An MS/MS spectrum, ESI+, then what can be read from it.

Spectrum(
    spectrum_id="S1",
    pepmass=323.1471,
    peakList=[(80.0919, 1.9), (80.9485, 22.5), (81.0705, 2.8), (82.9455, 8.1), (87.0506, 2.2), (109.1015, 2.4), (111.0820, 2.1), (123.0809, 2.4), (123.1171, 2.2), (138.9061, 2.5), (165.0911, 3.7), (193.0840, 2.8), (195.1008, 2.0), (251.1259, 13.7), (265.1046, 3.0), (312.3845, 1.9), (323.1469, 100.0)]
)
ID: C15H24NaO6+; most likely C15H24O6 as [M+Na]+. No structure assigned. RT = 4.3 min

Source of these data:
Acquired on: Q Exactive
Material: phenylalanine-conjugated bile acid standard
Run type: standard
Study: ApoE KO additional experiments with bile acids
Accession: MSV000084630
